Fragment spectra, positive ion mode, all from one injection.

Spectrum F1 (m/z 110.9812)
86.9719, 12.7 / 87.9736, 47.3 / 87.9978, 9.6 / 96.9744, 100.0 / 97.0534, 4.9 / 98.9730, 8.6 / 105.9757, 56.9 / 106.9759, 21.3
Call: Likely inorganic or metal-containing ion. Estimated probability 0.80. tR 5.0 min.

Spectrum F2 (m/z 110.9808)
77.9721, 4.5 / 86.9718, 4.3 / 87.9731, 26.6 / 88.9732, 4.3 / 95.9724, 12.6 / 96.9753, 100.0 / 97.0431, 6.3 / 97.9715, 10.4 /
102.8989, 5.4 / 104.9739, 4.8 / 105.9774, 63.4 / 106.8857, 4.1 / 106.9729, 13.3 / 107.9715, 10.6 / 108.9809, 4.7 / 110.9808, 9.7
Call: Likely inorganic or metal-containing ion. Estimated probability 0.80. tR 5.0 min.

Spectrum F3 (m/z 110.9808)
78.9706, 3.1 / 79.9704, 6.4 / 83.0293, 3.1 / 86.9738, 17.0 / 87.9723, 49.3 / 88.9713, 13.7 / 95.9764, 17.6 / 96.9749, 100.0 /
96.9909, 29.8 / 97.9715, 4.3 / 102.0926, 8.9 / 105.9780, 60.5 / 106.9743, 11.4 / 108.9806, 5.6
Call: Likely inorganic or metal-containing ion. Estimated probability 0.80. tR 5.0 min.

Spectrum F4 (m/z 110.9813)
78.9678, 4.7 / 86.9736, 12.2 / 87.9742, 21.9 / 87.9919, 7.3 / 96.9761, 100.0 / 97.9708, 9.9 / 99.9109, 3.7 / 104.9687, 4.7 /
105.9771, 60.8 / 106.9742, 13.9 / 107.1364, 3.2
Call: Likely inorganic or metal-containing ion. Estimated probability 0.80. tR 5.1 min.

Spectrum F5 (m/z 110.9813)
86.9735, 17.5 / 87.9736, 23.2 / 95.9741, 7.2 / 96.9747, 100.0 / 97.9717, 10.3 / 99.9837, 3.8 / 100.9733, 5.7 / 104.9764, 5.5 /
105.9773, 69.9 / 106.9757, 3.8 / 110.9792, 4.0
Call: Likely inorganic or metal-containing ion. Estimated probability 0.80. tR 5.1 min.

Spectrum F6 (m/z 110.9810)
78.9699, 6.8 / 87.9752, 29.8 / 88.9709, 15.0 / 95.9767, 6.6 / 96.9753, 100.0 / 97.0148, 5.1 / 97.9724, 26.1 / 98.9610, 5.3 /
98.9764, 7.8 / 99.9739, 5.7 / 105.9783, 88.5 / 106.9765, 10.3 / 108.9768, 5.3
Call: Likely inorganic or metal-containing ion. Estimated probability 0.80. tR 5.1 min.

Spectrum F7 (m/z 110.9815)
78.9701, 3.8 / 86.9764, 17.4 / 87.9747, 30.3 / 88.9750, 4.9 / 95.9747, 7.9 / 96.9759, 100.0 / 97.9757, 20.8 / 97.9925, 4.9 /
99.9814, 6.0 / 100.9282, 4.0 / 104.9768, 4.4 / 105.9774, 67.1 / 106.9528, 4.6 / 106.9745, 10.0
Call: Likely inorganic or metal-containing ion. Estimated probability 0.80. tR 5.1 min.

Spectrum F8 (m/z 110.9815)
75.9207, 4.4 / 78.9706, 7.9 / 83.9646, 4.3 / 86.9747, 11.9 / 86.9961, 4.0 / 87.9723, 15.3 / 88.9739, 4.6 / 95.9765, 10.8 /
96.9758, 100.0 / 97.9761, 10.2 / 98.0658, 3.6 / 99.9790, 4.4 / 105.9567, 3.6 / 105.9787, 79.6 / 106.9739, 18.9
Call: Likely inorganic or metal-containing ion. Estimated probability 0.80. tR 5.2 min.

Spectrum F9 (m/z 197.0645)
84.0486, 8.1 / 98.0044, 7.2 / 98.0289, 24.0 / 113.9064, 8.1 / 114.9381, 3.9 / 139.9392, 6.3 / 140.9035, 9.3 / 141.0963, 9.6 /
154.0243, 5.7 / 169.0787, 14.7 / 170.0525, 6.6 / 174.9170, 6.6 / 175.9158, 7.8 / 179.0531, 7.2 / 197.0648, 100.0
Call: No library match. No formula scored well. Precursor loses H2O to 179.0531, HCN to 170.0525. tR 5.4 min.

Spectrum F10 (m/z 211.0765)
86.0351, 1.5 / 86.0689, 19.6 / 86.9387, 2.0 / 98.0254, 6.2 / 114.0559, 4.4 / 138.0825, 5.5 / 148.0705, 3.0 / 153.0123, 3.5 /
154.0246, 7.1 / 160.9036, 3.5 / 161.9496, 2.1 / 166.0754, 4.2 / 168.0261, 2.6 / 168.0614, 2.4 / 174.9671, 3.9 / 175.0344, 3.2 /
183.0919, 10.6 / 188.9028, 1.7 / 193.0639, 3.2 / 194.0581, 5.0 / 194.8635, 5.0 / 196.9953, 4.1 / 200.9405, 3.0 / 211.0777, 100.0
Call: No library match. No formula scored well. Precursor loses H2O to 193.0639. tR 5.5 min.

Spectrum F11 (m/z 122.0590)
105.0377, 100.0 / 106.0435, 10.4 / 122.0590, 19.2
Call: Tentative composition C7H8NO+. This scan alone may not settle the call. Much of the strong signal is not assigned to this ion. tR 5.7 min.

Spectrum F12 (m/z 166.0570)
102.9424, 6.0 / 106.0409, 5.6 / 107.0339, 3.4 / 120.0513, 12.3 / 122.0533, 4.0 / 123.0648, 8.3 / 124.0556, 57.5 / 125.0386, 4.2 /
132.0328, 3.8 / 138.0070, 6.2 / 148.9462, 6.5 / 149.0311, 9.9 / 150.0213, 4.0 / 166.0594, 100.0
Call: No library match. No formula scored well. Precursor loses NH3 to 149.0311, CH2O2 to 120.0513. tR 6.4 min.

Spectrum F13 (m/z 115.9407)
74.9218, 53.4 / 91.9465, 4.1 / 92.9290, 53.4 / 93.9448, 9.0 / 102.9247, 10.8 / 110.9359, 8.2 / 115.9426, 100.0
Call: Likely inorganic or metal-containing ion. Estimated probability 0.80. tR 7.1 min.

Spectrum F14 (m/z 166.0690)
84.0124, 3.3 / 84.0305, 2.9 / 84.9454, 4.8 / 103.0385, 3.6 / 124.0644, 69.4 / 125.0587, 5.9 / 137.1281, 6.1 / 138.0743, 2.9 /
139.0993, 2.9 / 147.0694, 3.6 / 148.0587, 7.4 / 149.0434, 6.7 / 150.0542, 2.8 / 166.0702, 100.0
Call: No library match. No formula scored well. Precursor loses H2O to 148.0587. Low-mass fragments fit 103.0385 C4H7O3+. tR 7.4 min.

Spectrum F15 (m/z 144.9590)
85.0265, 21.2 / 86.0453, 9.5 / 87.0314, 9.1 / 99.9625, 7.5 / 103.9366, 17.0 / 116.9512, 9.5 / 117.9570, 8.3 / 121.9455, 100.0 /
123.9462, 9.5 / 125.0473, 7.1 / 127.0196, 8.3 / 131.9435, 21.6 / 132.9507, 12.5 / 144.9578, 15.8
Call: Likely inorganic or metal-containing ion. Estimated probability 0.80. tR 7.6 min.

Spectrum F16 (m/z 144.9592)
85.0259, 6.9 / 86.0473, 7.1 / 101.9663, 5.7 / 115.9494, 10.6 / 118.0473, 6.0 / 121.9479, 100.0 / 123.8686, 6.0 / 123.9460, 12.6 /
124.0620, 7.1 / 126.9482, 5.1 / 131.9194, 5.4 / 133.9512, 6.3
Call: Likely inorganic or metal-containing ion. Estimated probability 0.80. tR 7.7 min.

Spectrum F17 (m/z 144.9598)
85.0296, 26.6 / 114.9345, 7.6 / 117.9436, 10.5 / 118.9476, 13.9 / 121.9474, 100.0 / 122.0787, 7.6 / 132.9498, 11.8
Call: Likely inorganic or metal-containing ion. Estimated probability 0.80. tR 7.7 min.

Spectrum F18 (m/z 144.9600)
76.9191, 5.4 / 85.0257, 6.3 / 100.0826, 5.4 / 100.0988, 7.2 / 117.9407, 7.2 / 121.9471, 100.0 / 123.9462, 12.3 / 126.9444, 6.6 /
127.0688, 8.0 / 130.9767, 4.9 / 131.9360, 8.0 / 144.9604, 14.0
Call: Likely inorganic or metal-containing ion. Estimated probability 0.80. tR 7.7 min.

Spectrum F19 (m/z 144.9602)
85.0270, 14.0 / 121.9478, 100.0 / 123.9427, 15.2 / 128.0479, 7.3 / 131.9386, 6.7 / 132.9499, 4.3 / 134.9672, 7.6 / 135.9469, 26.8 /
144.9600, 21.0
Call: Likely inorganic or metal-containing ion. Estimated probability 0.80. tR 7.7 min.

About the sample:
Study organism: Escherichia coli
Acquired on: maXis 4G
Medium: tryptic soy broth
Material: culture supernatant
Extract: solid-phase extraction, methanol eluate
Dataset: AMG Bloom Attack
Repository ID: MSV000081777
